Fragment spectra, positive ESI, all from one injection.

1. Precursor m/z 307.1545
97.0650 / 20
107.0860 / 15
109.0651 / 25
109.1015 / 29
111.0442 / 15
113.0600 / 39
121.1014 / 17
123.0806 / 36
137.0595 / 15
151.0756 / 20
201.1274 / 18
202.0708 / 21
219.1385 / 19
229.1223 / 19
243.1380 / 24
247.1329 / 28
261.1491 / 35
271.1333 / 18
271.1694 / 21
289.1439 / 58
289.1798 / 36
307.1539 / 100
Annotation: [M+H]+ of C17H22O5; best candidate, uncertain: Tenulin, CC1CC2OC(=O)C3(C)C2C(OC3(C)O)C2(C)C(=O)C=CC12. Eluted at 4.9 min.
Fragment ions: 307.1539 = C17H23O5+ precursor; 289.1439 = C17H21O4+ (H2O lost); 271.1333 = C17H19O3+ (2 H2O lost); 261.1491 = C16H21O3+ (CH2O2 lost); 247.1329 = C15H19O3+ (C2H4O2 lost); 243.1380 = C16H19O2+ (CH2O2 + H2O lost); 229.1223 = C15H17O2+ (C2H6O3 lost); 219.1385 = C14H19O2+ (C3H4O3 lost); 201.1274 = C14H17O+; 151.0756 = C9H11O2+; 137.0595 = C8H9O2+; 123.0806 = C8H11O+; 121.1014 = C9H13+; 113.0600 = C6H9O2+; 111.0442 = C6H7O2+; 109.1015 = C8H13+; 109.0651 = C7H9O+; 107.0860 = C8H11+; 97.0650 = C6H9O+
Structure candidates for C17H22O5 [M+H]+, most likely first: Tenulin, CC1CC2OC(=O)C3(C)C2C(OC3(C)O)C2(C)C(=O)C=CC12 0.67; CC1CCC23C4C(=O)OC2(C1)OC1OC(=O)C4C1(C)C3(C)C 0.03; not listed 0.30

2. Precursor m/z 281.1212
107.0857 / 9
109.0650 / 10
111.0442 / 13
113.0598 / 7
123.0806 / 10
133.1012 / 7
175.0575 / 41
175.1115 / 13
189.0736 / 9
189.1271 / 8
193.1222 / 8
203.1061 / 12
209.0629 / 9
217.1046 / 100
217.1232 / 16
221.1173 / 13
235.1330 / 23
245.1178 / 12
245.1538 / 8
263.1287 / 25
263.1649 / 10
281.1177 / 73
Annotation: Neutral losses: CH2O2 + H2O to 217.1046. Tentative formulas, best first: C15H21O3S+ (86% of fragment height). Under C15H21O3S+: fragment formulas: 245.1178 C15H17O3+, 235.1330 C14H19O3+, 221.1173 C13H17O3+, 217.1232 C14H17O2+, 217.1046 C14H17S+, 209.0629 C11H13O2S+, 203.1061 C13H15O2+, 193.1222 C12H17O2+, 189.1271 C13H17O+, 189.0736 C12H13S+, 175.1115 C12H15O+, 175.0575 C11H11S+, 133.1012 C10H13+, 123.0806 C8H11O+, 113.0598 C6H9O2+, 111.0442 C6H7O2+, 109.0650 C7H9O+, 107.0857 C8H11+. Eluted at 4.7 min.

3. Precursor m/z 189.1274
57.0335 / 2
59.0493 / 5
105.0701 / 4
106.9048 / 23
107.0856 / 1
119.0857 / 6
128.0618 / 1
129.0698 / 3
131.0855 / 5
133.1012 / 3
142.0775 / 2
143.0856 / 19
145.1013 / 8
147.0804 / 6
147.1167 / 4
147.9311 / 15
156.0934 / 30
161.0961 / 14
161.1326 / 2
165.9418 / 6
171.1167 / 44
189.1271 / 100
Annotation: Best ion formula, uncertain: C13H17O+. Eluted at 5.0 min.
Fragment ions: 189.1271 = C13H17O+ precursor; 171.1167 = C13H15+ (H2O lost); 161.1326 = C12H17+ (CO lost); 161.0961 = C11H13O+ (C2H4 lost); 156.0934 = C12H12+•; 147.1167 = C11H15+ (C2H2O lost); 147.0804 = C10H11O+ (C3H6 lost); 145.1013 = C11H13+ (C2H4O lost); 143.0856 = C11H11+ (C2H6O lost); 133.1012 = C10H13+ (C3H4O lost); 131.0855 = C10H11+ (C3H6O lost); 129.0698 = C10H9+ (C3H8O lost); 119.0857 = C9H11+ (C4H6O lost); 105.0701 = C8H9+ (C5H8O lost); 59.0493 = C3H7O+

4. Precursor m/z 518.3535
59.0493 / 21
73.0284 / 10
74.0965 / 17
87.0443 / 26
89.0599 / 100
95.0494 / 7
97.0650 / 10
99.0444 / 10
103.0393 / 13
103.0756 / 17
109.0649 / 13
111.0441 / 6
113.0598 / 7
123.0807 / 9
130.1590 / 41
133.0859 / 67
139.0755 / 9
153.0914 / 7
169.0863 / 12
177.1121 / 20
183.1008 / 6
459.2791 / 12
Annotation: Neutral losses: C3H9N to 459.2791. Fragments with one fitting formula: 130.1590 C8H20N+, 103.0393 C4H7O3+, 99.0444 C5H7O2+, 89.0599 C4H9O2+, 87.0443 C4H7O2+, 74.0965 C4H12N+, 73.0284 C3H5O2+, 59.0493 C3H7O+. Tentative formulas, best first: C27H52NO6S+ (100% of fragment height). Eluted at 4.3 min.

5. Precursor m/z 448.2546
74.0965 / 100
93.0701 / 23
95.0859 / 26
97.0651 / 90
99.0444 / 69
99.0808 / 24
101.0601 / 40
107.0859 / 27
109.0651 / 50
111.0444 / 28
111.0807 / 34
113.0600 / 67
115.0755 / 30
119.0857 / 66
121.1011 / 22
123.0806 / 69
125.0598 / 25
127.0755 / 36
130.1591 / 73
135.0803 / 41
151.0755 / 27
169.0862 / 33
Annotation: Best ion formula, uncertain: C21H38NO9+. This ion alone may not settle the call. Eluted at 5.3 min.
Fragment ions: 169.0862 = C9H13O3+; 151.0755 = C9H11O2+; 135.0803 = C9H11O+; 130.1591 = C8H20N+; 127.0755 = C7H11O2+; 125.0598 = C7H9O2+; 123.0806 = C8H11O+; 121.1011 = C9H13+; 119.0857 = C9H11+; 115.0755 = C6H11O2+; 113.0600 = C6H9O2+; 111.0807 = C7H11O+; 111.0444 = C6H7O2+; 109.0651 = C7H9O+; 107.0859 = C8H11+; 101.0601 = C5H9O2+; 99.0808 = C6H11O+; 99.0444 = C5H7O2+; 97.0651 = C6H9O+; 95.0859 = C7H11+; 93.0701 = C7H9+; 74.0965 = C4H12N+

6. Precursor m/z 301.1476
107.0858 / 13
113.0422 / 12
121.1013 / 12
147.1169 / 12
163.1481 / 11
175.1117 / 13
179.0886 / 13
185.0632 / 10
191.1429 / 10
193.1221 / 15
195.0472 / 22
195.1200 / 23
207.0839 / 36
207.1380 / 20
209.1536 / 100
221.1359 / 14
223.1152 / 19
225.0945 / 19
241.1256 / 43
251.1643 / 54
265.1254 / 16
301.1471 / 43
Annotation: Neutral losses: 2 H2O to 265.1254, C2H4O2 to 241.1256. Tentative formulas, best first: C15H25O4S+ (95% of fragment height). Under C15H25O4S+: fragment formulas: 265.1254 C15H21O2S+, 251.1643 C15H23O3+, 241.1256 C13H21O2S+, 225.0945 C12H17O2S+, 223.1152 C13H19OS+, 209.1536 C13H21O2+, 207.1380 C13H19O2+, 207.0839 C12H15OS+, 195.1200 C12H19S+, 193.1221 C12H17O2+, 191.1429 C13H19O+, 185.0632 C9H13O2S+, 179.0886 C11H15S+, 175.1117 C12H15O+, 163.1481 C12H19+, 147.1169 C11H15+, 121.1013 C9H13+, 113.0422 C6H9S+, 107.0858 C8H11+. Eluted at 4.6 min.

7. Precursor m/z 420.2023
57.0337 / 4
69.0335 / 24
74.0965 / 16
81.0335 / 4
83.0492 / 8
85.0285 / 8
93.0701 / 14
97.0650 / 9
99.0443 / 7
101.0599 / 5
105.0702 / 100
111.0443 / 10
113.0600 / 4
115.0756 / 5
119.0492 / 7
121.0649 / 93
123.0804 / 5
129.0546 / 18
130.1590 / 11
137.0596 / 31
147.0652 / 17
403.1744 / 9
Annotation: C22H30NO7+; most likely C22H26O7 as [M+NH4]+. No structure assigned. Eluted at 4.9 min.
Fragment ions: 403.1744 = C22H27O7+ (NH3 lost); 147.0652 = C6H11O4+; 137.0596 = C8H9O2+; 129.0546 = C6H9O3+; 123.0804 = C8H11O+; 121.0649 = C8H9O+; 119.0492 = C8H7O+; 115.0756 = C6H11O2+; 113.0600 = C6H9O2+; 111.0443 = C6H7O2+; 105.0702 = C8H9+; 101.0599 = C5H9O2+; 99.0443 = C5H7O2+; 97.0650 = C6H9O+; 93.0701 = C7H9+; 85.0285 = C4H5O2+; 83.0492 = C5H7O+; 81.0335 = C5H5O+; 69.0335 = C4H5O+; 57.0337 = C3H5O+

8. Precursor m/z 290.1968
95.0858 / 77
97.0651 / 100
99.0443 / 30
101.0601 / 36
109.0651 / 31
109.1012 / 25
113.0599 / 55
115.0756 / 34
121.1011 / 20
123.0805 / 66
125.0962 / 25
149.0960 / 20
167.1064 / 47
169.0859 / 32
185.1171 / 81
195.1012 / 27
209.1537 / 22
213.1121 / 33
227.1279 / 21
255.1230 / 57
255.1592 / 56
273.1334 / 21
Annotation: C14H28NO5+; most likely C14H24O5 as [M+NH4]+. No structure assigned. Eluted at 4.5 min.
Fragment ions: 255.1592 = C14H23O4+ (H2O + NH3 lost); 227.1279 = C12H19O4+ (C2H9NO lost); 213.1121 = C11H17O4+ (C3H11NO lost); 209.1537 = C13H21O2+ (CH7NO3 lost); 195.1012 = C11H15O3+ (C3H13NO2 lost); 185.1171 = C10H17O3+; 149.0960 = C10H13O+; 125.0962 = C8H13O+; 123.0805 = C8H11O+; 121.1011 = C9H13+; 115.0756 = C6H11O2+; 113.0599 = C6H9O2+; 109.1012 = C8H13+; 109.0651 = C7H9O+; 101.0601 = C5H9O2+; 99.0443 = C5H7O2+; 97.0651 = C6H9O+; 95.0858 = C7H11+

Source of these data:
Study organism: Cyanobacteria
Acquired on: Q Exactive
Preparation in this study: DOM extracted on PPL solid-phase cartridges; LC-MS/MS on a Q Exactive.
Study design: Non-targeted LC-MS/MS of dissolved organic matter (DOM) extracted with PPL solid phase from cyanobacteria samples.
Material: dissolved organic matter PPL extract
Extract: PPL solid phase extraction
Study: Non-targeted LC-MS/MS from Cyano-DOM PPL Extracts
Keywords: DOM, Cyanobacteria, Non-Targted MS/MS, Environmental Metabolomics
